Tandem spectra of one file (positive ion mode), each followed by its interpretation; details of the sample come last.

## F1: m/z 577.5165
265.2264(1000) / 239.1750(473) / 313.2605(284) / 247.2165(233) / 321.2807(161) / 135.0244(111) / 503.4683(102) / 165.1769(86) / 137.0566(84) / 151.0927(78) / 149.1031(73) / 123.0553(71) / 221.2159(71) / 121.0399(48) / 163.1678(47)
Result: Ion formula C37H69O4+; adduct and structure open. A better scan would help confirm this. Much of the strong signal is not assigned to this ion. tR 1382 s.

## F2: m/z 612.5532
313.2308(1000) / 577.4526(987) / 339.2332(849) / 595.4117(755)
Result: Ion formula probably C37H74NO5+. Much of the strong signal is not assigned to this ion. tR 1384 s.

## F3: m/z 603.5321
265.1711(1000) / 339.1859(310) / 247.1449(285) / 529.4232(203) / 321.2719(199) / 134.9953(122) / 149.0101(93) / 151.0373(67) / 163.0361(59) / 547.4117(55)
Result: Ion formula probably C39H71O4+. Much of the strong signal is not assigned to this ion. tR 1387 s.

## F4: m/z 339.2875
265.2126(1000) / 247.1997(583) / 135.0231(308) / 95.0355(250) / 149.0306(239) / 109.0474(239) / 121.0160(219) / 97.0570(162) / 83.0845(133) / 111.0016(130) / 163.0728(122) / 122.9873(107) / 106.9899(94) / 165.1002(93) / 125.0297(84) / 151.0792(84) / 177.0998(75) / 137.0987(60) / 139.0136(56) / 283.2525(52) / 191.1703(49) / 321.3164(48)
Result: Ion formula C21H39O3+; adduct and structure open. A better scan would help confirm this. Much of the strong signal is not assigned to this ion. tR 1388 s.

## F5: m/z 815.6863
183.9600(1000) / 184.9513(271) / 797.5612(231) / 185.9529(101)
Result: Ion formula probably C47H94N2O6P+. The selected precursor is its M+2 isotope peak. tR 1390 s.

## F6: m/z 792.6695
612.5303(1000) / 264.2039(675) / 630.5236(290) C40H70O5+• / 614.5119(160) / 600.5358(44) C39H70NO3+
Result: Probably HexCer 42:2;O2, C48H91NO8, as [M+H-H2O]+. A better scan would help confirm this. tR 1395 s.

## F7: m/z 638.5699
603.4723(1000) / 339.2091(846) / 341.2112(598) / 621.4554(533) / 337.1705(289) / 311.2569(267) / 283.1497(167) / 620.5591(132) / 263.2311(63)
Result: Ion formula probably C39H76NO5+. tR 1397 s.

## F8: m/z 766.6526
586.5909(1000) C40H76NO+ / 264.2810(737) / 604.5823(296) C43H74N+ / 588.6129(169) / 574.5775(44)
Result: Likely formula C46H89NO8 ([M+H-H2O]+, ion C46H88NO7+). A better scan would help confirm this. tR 1400 s.

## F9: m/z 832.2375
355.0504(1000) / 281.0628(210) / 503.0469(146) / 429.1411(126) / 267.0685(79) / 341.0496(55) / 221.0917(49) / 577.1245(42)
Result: Reads as siloxane background ion. A better scan would help confirm this. tR 1403 s.

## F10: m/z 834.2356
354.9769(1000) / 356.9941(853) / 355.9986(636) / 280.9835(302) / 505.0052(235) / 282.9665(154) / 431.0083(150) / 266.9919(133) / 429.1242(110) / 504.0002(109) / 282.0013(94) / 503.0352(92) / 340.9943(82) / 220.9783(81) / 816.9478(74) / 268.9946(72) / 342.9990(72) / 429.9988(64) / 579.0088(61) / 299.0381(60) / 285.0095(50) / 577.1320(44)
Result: Reads as siloxane background ion. A better scan would help confirm this. tR 1403 s.

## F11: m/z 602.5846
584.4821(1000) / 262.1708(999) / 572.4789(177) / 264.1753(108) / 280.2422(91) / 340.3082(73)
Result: Ion formula C40H76NO2+; adduct and structure open. A better scan would help confirm this. Much of the strong signal is not assigned to this ion. tR 1409 s.

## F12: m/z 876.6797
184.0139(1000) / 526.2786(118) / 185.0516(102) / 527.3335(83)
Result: Ion formula probably C52H95NO7P+. A better scan would help confirm this. tR 1411 s.

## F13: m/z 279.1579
149.0232(1000) C8H5O3+
Result: Likely formula C16H22O4 ([M+H]+, ion C16H23O4+). Class: Benzene and substituted derivatives. tR 1416 s.
Structure candidates for C16H22O4 [M+H]+, most likely first: Dibutyl phthalate, CCCCOC(=O)c1ccccc1C(=O)OCCCC: 27% | Diisobutyl phthalate, CC(C)COC(=O)c1ccccc1C(=O)OCC(C)C: 6% | Octyl hydrogen phthalate, CCCCCCCCOC(=O)c1ccccc1C(=O)O: 5% | not listed: 62%

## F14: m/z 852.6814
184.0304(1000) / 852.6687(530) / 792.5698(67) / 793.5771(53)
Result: Probably PC O-42:4, C50H94NO7P, as [M+H]+. A better scan would help confirm this. tR 1422 s.

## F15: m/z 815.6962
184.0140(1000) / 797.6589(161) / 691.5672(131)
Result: Ion formula probably C47H96N2O6P+. A better scan would help confirm this. tR 1425 s.

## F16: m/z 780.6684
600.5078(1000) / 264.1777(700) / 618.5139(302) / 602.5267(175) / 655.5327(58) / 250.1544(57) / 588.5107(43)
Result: Ion formula C47H90NO7+; adduct and structure open. A better scan would help confirm this. Much of the strong signal is not assigned to this ion. tR 1428 s.

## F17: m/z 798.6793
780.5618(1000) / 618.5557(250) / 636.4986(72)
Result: Ion formula C47H92NO8+; adduct and structure open. A better scan would help confirm this. Much of the strong signal is not assigned to this ion. tR 1429 s.

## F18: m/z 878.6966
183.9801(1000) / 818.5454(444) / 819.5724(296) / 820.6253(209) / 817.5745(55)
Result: Ion formula probably C52H97NO7P+. A better scan would help confirm this. tR 1431 s.

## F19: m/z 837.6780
654.6152(1000) / 778.6081(461) C44H86NNaO6P+ (loss of C3H9N) / 146.9816(108) C2H5NaO4P+ / 837.6813(41) C47H95N2NaO6P+ (precursor)
Result: Probably SM 42:1;O2, C47H95N2O6P, as [M+Na]+. tR 1438 s.

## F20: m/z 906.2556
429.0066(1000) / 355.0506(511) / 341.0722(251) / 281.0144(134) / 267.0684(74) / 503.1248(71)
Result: Reads as siloxane background ion. A better scan would help confirm this. tR 1440 s.

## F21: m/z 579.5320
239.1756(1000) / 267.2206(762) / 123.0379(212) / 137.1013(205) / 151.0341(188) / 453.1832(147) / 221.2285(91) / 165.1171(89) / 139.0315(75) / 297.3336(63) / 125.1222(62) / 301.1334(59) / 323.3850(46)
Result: Ion formula C37H71O4+; adduct and structure open. A better scan would help confirm this. tR 1445 s.

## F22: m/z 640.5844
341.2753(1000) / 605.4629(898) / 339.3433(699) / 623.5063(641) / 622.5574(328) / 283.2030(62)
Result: Ion formula probably C39H78NO5+. Much of the strong signal is not assigned to this ion. tR 1445 s.

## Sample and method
MS platform: LTQ Velos ETD
Sample: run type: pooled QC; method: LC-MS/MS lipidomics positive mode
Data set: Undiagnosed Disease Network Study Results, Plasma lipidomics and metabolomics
